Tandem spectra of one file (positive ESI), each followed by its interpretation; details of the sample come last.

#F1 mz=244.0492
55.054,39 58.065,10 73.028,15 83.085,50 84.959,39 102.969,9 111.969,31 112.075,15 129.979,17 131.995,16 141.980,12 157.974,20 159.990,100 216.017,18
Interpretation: Neutral losses: C2H4 to 216.017. Fragments with one fitting formula: 112.075 C6H10NO+, 83.085 C6H11+, 73.028 C3H5O2+, 58.065 C3H8N+, 55.054 C4H7+. Retention time: 3418 s.

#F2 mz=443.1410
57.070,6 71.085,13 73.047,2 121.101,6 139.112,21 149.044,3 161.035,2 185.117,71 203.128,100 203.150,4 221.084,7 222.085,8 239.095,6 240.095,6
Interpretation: Fragments with one fitting formula: 139.112 C9H15O+, 121.101 C9H13+, 71.085 C5H11+, 57.070 C4H9+. Retention time: 3424 s.

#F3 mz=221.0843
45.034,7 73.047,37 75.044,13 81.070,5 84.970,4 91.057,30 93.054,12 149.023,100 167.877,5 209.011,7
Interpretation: Fragments with one fitting formula: 93.054 C3H9O3+, 75.044 C3H7O2+, 45.034 C2H5O+. Retention time: 3524 s.

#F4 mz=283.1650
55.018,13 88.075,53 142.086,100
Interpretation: Tentative composition C14H23N2O4+. Retention time: 3317 s.
Annotated peaks: 55.018 C3H3O+; 88.075 C4H10NO+; 142.086 C7H12NO2+

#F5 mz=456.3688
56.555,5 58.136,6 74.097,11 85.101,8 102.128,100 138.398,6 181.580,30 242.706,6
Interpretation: Tentative composition C26H50NO5+. Retention time: 3278 s.
Annotated peaks: 74.097 C4H12N+; 85.101 C6H13+; 102.128 C6H16N+

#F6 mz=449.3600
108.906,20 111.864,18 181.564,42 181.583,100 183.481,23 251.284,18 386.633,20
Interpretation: Composition C26H50NaO4+; not identified further. Another ion of the same compound would help confirm this. Much of the strong signal is not assigned to this ion. Retention time: 3433 s.

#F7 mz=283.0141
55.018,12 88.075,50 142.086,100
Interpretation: Fragments with one fitting formula: 55.018 C3H3O+. Retention time: 3109 s.

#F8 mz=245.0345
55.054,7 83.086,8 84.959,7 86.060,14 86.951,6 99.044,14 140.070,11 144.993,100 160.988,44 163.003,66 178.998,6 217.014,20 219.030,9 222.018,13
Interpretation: Fragments with one fitting formula: 86.060 C4H8NO+. Retention time: 3466 s.

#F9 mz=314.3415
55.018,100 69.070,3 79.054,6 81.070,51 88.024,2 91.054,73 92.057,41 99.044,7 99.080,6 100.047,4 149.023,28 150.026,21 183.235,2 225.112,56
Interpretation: Fragments with one fitting formula: 99.080 C6H11O+, 99.044 C5H7O2+, 91.054 C7H7+, 81.070 C6H9+, 79.054 C6H7+, 55.018 C3H3O+. Possible markers: 91.054 (benzyl or tropylium). Retention time: 3471 s.

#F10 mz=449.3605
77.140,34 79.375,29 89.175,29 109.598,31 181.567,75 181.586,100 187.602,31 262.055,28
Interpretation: Composition C26H50NaO4+; not identified further. Another ion of the same compound would help confirm this. Much of the strong signal is not assigned to this ion. Retention time: 3522 s.

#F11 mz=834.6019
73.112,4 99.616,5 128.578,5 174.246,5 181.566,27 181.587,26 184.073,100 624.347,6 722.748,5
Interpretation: Ion C48H85NO8P+, likely [M+H]+ of C48H84NO8P; structure open. Likely class: Glycerophospholipids. Retention time: 3156 s.
Annotated peaks: 184.073 C5H15NO4P+

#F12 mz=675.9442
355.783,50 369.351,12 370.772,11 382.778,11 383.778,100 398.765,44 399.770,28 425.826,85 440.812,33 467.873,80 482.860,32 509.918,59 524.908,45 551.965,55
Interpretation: Likely inorganic or metal-containing ion. Retention time: 3356 s.

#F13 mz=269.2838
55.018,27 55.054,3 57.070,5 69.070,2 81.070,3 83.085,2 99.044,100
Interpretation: Tentative composition C18H37O+. Much of the strong signal is not assigned to this ion. Retention time: 3031 s.

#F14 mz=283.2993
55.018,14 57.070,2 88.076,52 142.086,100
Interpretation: Fragments with one fitting formula: 55.018 C3H3O+. Retention time: 3106 s.

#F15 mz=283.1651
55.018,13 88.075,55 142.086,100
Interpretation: Tentative composition C14H23N2O4+. Retention time: 3137 s.
Annotated peaks: 55.018 C3H3O+; 88.075 C4H10NO+; 142.086 C7H12NO2+

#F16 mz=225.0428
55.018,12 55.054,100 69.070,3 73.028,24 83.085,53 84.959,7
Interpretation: Formula candidates: C7H13O6S+ (86% of fragment height). The first would be C7H12O6S as [M+H]+. Assuming C7H13O6S+: main product ions: 83.085 C6H11+, 73.028 C3H5O2+, 55.054 C4H7+, 55.018 C3H3O+. Retention time: 3438 s.

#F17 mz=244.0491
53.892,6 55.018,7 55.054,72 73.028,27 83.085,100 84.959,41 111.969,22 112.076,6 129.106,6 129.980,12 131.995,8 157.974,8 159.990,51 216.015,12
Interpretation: Fragments with one fitting formula: 112.076 C6H10NO+, 83.085 C6H11+, 73.028 C3H5O2+, 55.054 C4H7+, 55.018 C3H3O+. Retention time: 3477 s.

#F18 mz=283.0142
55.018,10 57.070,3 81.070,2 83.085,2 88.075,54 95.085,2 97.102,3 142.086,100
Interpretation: Fragments with one fitting formula: 55.018 C3H3O+. Retention time: 3482 s.

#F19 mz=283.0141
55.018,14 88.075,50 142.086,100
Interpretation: Fragments with one fitting formula: 55.018 C3H3O+. Retention time: 3309 s.

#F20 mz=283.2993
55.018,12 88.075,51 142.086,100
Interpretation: Fragments with one fitting formula: 55.018 C3H3O+. Retention time: 3154 s.

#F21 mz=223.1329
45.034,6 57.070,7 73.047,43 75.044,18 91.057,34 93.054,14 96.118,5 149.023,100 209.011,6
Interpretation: Fragments with one fitting formula: 93.054 C3H9O3+, 75.044 C3H7O2+, 57.070 C4H9+, 45.034 C2H5O+. Retention time: 3504 s.

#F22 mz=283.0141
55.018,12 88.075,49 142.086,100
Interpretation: Fragments with one fitting formula: 55.018 C3H3O+. Retention time: 3270 s.

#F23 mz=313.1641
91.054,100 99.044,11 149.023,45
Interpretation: Formula candidates: C16H25O6+ (90% of fragment height). The first would be C16H24O6 as [M+H]+. Assuming C16H25O6+: fragment formulas: 149.023 C8H5O3+, 99.044 C5H7O2+, 91.054 C7H7+. Retention time: 3533 s.

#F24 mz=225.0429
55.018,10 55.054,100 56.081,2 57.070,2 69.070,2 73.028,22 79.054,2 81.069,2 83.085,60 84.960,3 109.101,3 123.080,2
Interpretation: Formula candidates: C7H13O6S+ (77% of fragment height). The first would be C7H12O6S as [M+H]+. Assuming C7H13O6S+: main product ions: 83.085 C6H11+, 73.028 C3H5O2+, 55.054 C4H7+, 55.018 C3H3O+. Retention time: 3527 s.

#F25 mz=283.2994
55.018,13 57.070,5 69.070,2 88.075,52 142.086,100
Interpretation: Fragments with one fitting formula: 55.018 C3H3O+. Retention time: 3509 s.

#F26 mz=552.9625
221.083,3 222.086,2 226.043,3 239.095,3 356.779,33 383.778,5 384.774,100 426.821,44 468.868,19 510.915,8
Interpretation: Likely inorganic or metal-containing ion. Retention time: 3290 s.

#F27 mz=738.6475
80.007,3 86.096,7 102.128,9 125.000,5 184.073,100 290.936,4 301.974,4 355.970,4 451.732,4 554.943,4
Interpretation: Fragments with one fitting formula: 102.128 C6H16N+, 86.096 C5H12N+. Retention time: 3154 s.

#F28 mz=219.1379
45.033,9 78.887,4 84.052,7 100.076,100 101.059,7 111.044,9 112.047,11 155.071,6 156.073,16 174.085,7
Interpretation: Fragments with one fitting formula: 111.044 C6H7O2+, 101.059 C5H9O2+, 45.033 C2H5O+. Retention time: 3281 s.

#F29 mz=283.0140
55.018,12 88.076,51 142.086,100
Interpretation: Fragments with one fitting formula: 55.018 C3H3O+. Retention time: 3410 s.

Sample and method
Organism: Homo sapiens
Mass spectrometer: Orbitrap Eclipse
Preparation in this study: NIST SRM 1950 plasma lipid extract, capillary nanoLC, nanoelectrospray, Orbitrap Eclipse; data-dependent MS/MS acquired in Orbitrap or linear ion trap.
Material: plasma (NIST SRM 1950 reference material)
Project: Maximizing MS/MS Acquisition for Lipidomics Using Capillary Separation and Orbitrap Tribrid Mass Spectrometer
